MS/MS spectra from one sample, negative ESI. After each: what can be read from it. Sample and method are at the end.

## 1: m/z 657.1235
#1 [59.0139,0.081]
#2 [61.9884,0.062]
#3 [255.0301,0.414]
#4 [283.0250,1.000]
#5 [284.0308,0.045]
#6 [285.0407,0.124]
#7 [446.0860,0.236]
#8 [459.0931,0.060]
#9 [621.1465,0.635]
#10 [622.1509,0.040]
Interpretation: Likely formula C28H30O16 ([M+Cl]-, ion C28H30ClO16-). CE 27.5.
Fragment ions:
  621.1465 C28H29O16- (loss of HCl)
  446.0860 C21H18O11-•
  285.0407 C15H9O6-
  59.0139 C2H3O2-
Chance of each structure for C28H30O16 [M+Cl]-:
  CC(=O)OC1C(Oc2c(-c3ccc(O)cc3)oc3cc(OC4OCC(O)C(O)C4O)cc(O)c3c2=O)OC(CO)C(O)C1O (0.19)
  not listed (0.81)

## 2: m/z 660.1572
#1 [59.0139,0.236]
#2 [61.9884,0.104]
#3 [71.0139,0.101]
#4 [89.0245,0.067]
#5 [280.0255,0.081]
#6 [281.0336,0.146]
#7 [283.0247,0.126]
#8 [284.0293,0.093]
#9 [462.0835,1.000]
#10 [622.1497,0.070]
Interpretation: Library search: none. No formula scored well. Fragments with one fitting formula: 89.0245 C3H5O3-, 71.0139 C3H3O2-, 59.0139 C2H3O2-. CE 27.5.

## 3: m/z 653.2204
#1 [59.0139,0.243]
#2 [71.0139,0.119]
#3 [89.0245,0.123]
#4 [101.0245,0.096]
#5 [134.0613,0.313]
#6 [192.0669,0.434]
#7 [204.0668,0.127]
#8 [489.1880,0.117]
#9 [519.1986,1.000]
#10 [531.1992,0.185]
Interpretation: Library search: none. Ranked ion formulas (unconfirmed): C29H37N2O15-, score 0.15. Fragments with one fitting formula: 101.0245 C4H5O3-, 89.0245 C3H5O3-, 71.0139 C3H3O2-, 59.0139 C2H3O2-. CE 27.5.

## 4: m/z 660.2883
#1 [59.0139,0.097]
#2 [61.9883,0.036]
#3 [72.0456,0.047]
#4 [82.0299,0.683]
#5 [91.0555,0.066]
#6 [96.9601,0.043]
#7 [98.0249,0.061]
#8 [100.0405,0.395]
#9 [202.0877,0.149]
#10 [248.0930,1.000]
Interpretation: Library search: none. No formula scored well. Fragments with one fitting formula: 100.0405 C4H6NO2-, 98.0249 C4H4NO2-, 91.0555 C7H7-, 82.0299 C4H4NO-, 59.0139 C2H3O2-. CE 27.5.

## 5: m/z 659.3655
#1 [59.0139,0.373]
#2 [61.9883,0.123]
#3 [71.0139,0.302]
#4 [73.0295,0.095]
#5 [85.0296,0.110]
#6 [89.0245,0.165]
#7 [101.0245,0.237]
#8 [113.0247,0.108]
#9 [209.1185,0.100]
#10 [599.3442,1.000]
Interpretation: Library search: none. Ranked ion formulas (unconfirmed): C33H55O13-, score 0.80; C34H51N4O9-, score 0.12. Under C33H55O13-: peaks explained: 599.3442 C31H51O11-, 209.1185 C12H17O3-, 113.0247 C5H5O3-, 101.0245 C4H5O3-, 89.0245 C3H5O3-, 85.0296 C4H5O2-, 73.0295 C3H5O2-, 71.0139 C3H3O2-, 59.0139 C2H3O2-. Losses from the precursor: C2H4O2 to 599.3442. CE 27.5.

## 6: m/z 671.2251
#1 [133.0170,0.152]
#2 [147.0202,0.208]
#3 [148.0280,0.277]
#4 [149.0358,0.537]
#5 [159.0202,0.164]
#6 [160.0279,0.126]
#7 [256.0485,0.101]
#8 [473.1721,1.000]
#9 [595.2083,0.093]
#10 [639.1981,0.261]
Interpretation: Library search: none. Ranked ion formulas (unconfirmed): C24H39N4O18-, score 0.10; C36H35N2O11-, score 0.09. Losses from the precursor: CH4O to 639.1981. CE 27.5.

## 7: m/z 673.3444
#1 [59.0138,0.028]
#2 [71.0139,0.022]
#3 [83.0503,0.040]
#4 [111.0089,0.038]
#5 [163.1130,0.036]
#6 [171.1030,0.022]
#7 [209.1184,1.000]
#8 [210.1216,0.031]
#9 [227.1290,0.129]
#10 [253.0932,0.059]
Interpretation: Likely the lipid MGDG 24:4;O4 (C33H54O14, [M-H]-). CE 27.5.
Fragment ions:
  253.0932 C9H17O8-
  227.1290 C12H19O4-
  209.1184 C12H17O3-
  83.0503 C5H7O-

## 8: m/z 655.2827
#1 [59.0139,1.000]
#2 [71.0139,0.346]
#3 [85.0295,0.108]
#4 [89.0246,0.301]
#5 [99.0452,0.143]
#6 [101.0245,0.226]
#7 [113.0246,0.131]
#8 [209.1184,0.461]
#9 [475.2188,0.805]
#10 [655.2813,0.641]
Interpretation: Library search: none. Ranked ion formulas (unconfirmed): C28H47O17-, score 0.81. Under C28H47O17-: fragment formulas: 475.2188 C22H35O11-, 209.1184 C12H17O3-, 113.0246 C5H5O3-, 101.0245 C4H5O3-, 99.0452 C5H7O2-, 89.0246 C3H5O3-, 85.0295 C4H5O2-, 71.0139 C3H3O2-, 59.0139 C2H3O2-. Losses from the precursor: C6H12O6 to 475.2188. CE 27.5.

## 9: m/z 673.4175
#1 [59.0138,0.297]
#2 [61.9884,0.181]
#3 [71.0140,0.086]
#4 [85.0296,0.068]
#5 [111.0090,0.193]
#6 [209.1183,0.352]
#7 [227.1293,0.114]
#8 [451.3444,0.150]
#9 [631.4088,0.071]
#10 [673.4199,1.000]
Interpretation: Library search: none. Ranked ion formulas (unconfirmed): C35H61O12-, score 0.80. Under C35H61O12-: main product ions: 631.4088 C33H59O11-, 451.3444 C27H47O5-, 227.1293 C12H19O4-, 209.1183 C12H17O3-, 111.0090 C5H3O3-, 85.0296 C4H5O2-, 71.0140 C3H3O2-, 59.0138 C2H3O2-. Losses from the precursor: C2H2O to 631.4088. CE 27.5.

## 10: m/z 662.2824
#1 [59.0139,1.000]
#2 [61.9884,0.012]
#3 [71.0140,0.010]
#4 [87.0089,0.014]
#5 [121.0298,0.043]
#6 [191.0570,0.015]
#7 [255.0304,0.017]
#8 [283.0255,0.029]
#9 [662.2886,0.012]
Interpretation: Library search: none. Ranked ion formulas (unconfirmed): C33H44NO13-, score 0.60. Under C33H44NO13-: main product ions: 121.0298 C7H5O2-, 59.0139 C2H3O2-. CE 27.5.

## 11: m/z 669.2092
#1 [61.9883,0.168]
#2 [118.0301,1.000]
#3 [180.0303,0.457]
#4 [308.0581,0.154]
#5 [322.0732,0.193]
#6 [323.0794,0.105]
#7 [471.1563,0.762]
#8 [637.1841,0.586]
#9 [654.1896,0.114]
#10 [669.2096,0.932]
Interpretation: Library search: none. Ranked ion formulas (unconfirmed): C36H33N2O11-, score 0.23. Losses from the precursor: CH4O to 637.1841. CE 27.5.

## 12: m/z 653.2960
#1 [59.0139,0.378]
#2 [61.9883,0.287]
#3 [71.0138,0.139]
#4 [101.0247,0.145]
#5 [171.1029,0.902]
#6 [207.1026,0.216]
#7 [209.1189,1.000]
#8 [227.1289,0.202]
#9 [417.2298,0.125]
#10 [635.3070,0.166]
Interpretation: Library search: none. No formula scored well. Fragments with one fitting formula: 171.1029 C9H15O3-, 101.0247 C4H5O3-, 71.0138 C3H3O2-, 59.0139 C2H3O2-. CE 27.5.

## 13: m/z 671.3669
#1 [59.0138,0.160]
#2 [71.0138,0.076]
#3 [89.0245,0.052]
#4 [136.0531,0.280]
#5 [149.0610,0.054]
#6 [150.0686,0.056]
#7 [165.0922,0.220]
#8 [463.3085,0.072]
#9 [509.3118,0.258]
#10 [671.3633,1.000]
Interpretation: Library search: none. No formula scored well. Fragments with one fitting formula: 89.0245 C3H5O3-, 71.0138 C3H3O2-, 59.0138 C2H3O2-. CE 27.5.

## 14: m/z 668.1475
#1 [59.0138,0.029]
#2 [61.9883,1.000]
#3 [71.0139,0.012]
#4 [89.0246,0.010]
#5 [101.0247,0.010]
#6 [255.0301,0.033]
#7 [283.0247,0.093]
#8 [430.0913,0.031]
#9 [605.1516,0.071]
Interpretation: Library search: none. Ranked ion formulas (unconfirmed): C28H30NO18-, score 0.76. CE 27.5.

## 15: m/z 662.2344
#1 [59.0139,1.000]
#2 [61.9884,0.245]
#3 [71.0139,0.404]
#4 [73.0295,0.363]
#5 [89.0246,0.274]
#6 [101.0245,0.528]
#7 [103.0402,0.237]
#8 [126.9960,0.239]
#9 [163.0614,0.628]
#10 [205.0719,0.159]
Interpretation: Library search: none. Ranked ion formulas (unconfirmed): C34H36N3O11-, score 0.13. Fragments with one fitting formula: 163.0614 C6H11O5-, 103.0402 C4H7O3-, 101.0245 C4H5O3-, 89.0246 C3H5O3-, 73.0295 C3H5O2-, 71.0139 C3H3O2-, 59.0139 C2H3O2-. CE 27.5.

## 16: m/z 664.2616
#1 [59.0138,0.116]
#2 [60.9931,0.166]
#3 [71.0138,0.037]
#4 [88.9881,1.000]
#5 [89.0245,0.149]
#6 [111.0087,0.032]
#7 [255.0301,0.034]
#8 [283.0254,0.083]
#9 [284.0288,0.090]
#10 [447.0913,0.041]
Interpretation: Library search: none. No formula scored well. Fragments with one fitting formula: 89.0245 C3H5O3-, 59.0138 C2H3O2-. CE 27.5.

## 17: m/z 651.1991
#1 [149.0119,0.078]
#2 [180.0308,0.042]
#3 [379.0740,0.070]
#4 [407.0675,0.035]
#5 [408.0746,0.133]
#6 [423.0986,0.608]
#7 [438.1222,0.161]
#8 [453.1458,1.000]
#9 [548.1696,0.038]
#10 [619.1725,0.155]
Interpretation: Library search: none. Ranked ion formulas (unconfirmed): C24H35N4O17-, score 0.17; C36H31N2O10-, score 0.08. Losses from the precursor: CH4O to 619.1725. CE 27.5.

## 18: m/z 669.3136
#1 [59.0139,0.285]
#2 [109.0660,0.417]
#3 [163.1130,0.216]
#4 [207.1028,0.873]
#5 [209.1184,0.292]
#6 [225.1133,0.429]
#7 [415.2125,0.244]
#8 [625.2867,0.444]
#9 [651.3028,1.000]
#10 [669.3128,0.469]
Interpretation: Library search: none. Ranked ion formulas (unconfirmed): C33H49O14-, score 0.86; C34H45N4O10-, score 0.11. Under C33H49O14-: fragment formulas: 651.3028 C33H47O13-, 625.2867 C31H45O13-, 415.2125 C24H31O6-, 225.1133 C12H17O4-, 209.1184 C12H17O3-, 207.1028 C12H15O3-, 163.1130 C11H15O-, 109.0660 C7H9O-, 59.0139 C2H3O2-. Losses from the precursor: H2O to 651.3028. CE 27.5.

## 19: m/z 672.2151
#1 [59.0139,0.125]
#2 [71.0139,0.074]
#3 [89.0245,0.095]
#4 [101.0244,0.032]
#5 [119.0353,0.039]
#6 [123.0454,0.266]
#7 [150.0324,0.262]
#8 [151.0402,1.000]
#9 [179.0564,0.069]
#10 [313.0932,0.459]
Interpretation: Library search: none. Ranked ion formulas (unconfirmed): C29H38NO17-, score 0.89. The first would be C29H39NO17 as [M-H]-. Under C29H38NO17-: fragments: 313.0932 C14H17O8-, 179.0564 C6H11O6-, 151.0402 C8H7O3-, 123.0454 C7H7O2-, 89.0245 C3H5O3-, 71.0139 C3H3O2-, 59.0139 C2H3O2-. CE 27.5.

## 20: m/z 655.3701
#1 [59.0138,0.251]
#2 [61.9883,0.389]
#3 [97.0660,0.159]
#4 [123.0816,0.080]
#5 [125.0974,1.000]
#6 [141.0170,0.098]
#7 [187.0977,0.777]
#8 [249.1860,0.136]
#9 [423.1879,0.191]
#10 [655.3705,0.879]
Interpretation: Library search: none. No formula scored well. Fragments with one fitting formula: 125.0974 C8H13O-, 123.0816 C8H11O-, 97.0660 C6H9O-, 59.0138 C2H3O2-. CE 27.5.

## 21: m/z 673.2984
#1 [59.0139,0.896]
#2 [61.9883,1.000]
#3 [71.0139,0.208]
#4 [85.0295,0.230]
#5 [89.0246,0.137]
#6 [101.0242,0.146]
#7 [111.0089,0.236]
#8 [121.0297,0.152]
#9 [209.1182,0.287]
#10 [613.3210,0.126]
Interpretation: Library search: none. No formula scored well. Fragments with one fitting formula: 111.0089 C5H3O3-, 101.0242 C4H5O3-, 89.0246 C3H5O3-, 85.0295 C4H5O2-, 71.0139 C3H3O2-, 59.0139 C2H3O2-. CE 27.5.

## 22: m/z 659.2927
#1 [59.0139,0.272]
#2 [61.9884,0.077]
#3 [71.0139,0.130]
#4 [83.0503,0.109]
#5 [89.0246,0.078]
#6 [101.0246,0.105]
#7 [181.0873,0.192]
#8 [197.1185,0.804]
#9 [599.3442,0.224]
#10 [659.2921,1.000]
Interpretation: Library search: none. Ranked ion formulas (unconfirmed): C31H47O15-, score 0.87. The first would be C31H48O15 as [M-H]-. Under C31H47O15-: fragment formulas: 197.1185 C11H17O3-, 181.0873 C10H13O3-, 101.0246 C4H5O3-, 89.0246 C3H5O3-, 83.0503 C5H7O-, 71.0139 C3H3O2-, 59.0139 C2H3O2-. CE 27.5.

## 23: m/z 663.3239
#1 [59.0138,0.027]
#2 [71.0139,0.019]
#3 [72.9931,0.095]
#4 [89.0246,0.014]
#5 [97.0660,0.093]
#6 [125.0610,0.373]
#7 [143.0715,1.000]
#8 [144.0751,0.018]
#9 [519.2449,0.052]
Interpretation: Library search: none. Ranked ion formulas (unconfirmed): C31H51O15-, score 0.87. Under C31H51O15-: assigned ions: 519.2449 C24H39O12-, 143.0715 C7H11O3-, 125.0610 C7H9O2-, 97.0660 C6H9O-, 72.9931 C2HO3-. CE 27.5.

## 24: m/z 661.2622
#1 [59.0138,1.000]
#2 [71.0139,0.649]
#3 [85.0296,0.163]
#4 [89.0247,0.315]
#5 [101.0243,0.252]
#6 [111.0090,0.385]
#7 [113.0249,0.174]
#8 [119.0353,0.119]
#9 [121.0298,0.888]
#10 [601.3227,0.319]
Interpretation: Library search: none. No formula scored well. Fragments with one fitting formula: 119.0353 C4H7O4-, 113.0249 C5H5O3-, 111.0090 C5H3O3-, 101.0243 C4H5O3-, 89.0247 C3H5O3-, 85.0296 C4H5O2-, 71.0139 C3H3O2-, 59.0138 C2H3O2-. CE 27.5.

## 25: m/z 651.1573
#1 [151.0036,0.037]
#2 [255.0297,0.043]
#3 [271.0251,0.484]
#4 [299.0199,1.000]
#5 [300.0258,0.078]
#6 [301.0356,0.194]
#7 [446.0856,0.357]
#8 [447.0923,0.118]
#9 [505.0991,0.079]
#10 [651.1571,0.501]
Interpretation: [M-H]- of C29H32O17; a weak lead is CC(=O)OC1C(O)C(CO)OC(Oc2c(-c3ccc(O)c(O)c3)oc3cc(OC4OC(C)C(O)C(O)C4O)cc(O)c3c2=O)C1O or something close to it. Class: Flavonoids. CE 27.5.
Fragment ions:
  651.1571 precursor
  505.0991 C23H21O13-
  447.0923 C21H19O11-
  446.0856 C21H18O11-•
  301.0356 C15H9O7-
Chance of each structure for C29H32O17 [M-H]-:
  2''-Acetylpetiolaroside, CC(=O)OC1C(Oc2c(-c3ccc(O)c(O)c3)oc3cc(OC4OC(C)C(O)C(O)C4O)cc(O)c3c2=O)OC(CO)C(O)C1O (0.30)
  CC(=O)OCC1OC(Oc2c(-c3ccc(O)c(O)c3)oc3cc(OC4OC(C)C(O)C(O)C4O)cc(O)c3c2=O)C(O)C(O)C1O (0.07)
  CC(=O)OC1C(O)C(CO)OC(Oc2c(-c3ccc(O)c(O)c3)oc3cc(OC4OC(C)C(O)C(O)C4O)cc(O)c3c2=O)C1O (0.05)
  not listed (0.58)

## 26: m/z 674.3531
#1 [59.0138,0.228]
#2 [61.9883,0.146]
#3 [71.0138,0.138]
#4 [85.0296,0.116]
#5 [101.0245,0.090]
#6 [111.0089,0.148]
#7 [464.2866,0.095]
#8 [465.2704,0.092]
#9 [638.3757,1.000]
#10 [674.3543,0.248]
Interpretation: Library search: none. No formula scored well. Losses from the precursor: HCl to 638.3757. Fragments with one fitting formula: 111.0089 C5H3O3-, 101.0245 C4H5O3-, 85.0296 C4H5O2-, 71.0138 C3H3O2-, 59.0138 C2H3O2-. CE 27.5.

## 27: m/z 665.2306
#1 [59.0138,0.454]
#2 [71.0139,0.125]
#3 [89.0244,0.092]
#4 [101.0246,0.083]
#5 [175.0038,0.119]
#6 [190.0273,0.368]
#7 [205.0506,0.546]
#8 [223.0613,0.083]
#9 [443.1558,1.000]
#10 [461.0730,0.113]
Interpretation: Tentative composition C28H41O18-. CE 27.5.
Fragment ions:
  443.1558 C20H27O11-
  223.0613 C11H11O5-
  205.0506 C11H9O4-
  190.0273 C10H6O4-•
  101.0246 C4H5O3-
  89.0244 C3H5O3-
  71.0139 C3H3O2-
  59.0138 C2H3O2-

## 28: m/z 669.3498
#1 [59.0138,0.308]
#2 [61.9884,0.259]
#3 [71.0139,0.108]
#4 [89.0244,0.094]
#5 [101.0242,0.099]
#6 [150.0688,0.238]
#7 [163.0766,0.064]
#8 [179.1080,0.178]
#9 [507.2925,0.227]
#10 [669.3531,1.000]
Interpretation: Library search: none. No formula scored well. Fragments with one fitting formula: 101.0242 C4H5O3-, 89.0244 C3H5O3-, 71.0139 C3H3O2-, 59.0138 C2H3O2-. CE 27.5.

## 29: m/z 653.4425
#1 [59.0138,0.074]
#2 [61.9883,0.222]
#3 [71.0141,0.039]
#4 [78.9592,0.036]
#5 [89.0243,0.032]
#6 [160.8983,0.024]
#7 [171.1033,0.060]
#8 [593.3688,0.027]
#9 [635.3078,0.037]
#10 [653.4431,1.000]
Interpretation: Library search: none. No formula scored well. Fragments with one fitting formula: 171.1033 C9H15O3-, 89.0243 C3H5O3-, 71.0141 C3H3O2-, 59.0138 C2H3O2-. CE 27.5.

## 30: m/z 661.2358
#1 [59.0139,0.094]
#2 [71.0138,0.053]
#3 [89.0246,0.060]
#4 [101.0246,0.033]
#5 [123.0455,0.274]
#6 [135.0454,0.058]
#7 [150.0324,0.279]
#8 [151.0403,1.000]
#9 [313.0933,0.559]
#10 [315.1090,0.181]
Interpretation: Tentative composition C29H41O17-. CE 27.5.
Fragment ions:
  315.1090 C14H19O8-
  313.0933 C14H17O8-
  151.0403 C8H7O3-
  150.0324 C8H6O3-•
  135.0454 C8H7O2-
  123.0455 C7H7O2-
  89.0246 C3H5O3-
  71.0138 C3H3O2-
  59.0139 C2H3O2-

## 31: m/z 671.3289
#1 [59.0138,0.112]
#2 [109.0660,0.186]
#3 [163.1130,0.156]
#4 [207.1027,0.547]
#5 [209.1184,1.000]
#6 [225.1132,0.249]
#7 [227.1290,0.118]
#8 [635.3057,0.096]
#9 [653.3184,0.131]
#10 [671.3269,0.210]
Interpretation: Likely formula C33H52O14 ([M-H]-, ion C33H51O14-). CE 27.5.
Fragment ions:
  671.3269 precursor
  653.3184 C33H49O13- (loss of H2O)
  635.3057 C33H47O12- (loss of 2 H2O)
  227.1290 C12H19O4-
  225.1132 C12H17O4-
  209.1184 C12H17O3-
  207.1027 C12H15O3-
  163.1130 C11H15O-
  109.0660 C7H9O-
  59.0138 C2H3O2-

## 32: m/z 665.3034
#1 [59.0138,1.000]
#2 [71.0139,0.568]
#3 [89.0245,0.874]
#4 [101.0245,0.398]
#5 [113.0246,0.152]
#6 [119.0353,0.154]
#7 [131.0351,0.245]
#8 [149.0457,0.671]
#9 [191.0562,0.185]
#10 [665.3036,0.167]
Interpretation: Likely formula C30H50O16 ([M-H]-, ion C30H49O16-). CE 27.5.
Fragment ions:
  665.3036 precursor
  191.0562 C7H11O6-
  149.0457 C5H9O5-
  131.0351 C5H7O4-
  119.0353 C4H7O4-
  113.0246 C5H5O3-
  101.0245 C4H5O3-
  89.0245 C3H5O3-
  71.0139 C3H3O2-
  59.0138 C2H3O2-

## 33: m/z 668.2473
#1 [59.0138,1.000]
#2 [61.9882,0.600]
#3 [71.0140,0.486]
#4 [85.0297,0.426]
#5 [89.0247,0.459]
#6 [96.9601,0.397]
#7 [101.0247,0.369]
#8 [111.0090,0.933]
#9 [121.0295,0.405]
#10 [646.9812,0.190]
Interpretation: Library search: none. No formula scored well. Fragments with one fitting formula: 111.0090 C5H3O3-, 101.0247 C4H5O3-, 89.0247 C3H5O3-, 85.0297 C4H5O2-, 71.0140 C3H3O2-, 59.0138 C2H3O2-. CE 27.5.

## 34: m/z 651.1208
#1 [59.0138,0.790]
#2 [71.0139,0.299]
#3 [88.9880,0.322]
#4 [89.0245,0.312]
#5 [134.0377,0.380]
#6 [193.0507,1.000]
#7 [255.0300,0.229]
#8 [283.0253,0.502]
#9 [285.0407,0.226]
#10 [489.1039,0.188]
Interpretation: Tentative composition C28H27O18-. CE 27.5.
Fragment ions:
  489.1039 C23H21O12-
  285.0407 C15H9O6-
  193.0507 C10H9O4-
  134.0377 C8H6O2-•
  89.0245 C3H5O3-
  88.9880 C2HO4-
  71.0139 C3H3O2-
  59.0138 C2H3O2-

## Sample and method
Species named by the depositors: Aconitum carmichaelii
Instrument: Q Exactive
Title: Reference metabolome of Aconitum carmichaelii, several tissues, redundant spectra removed
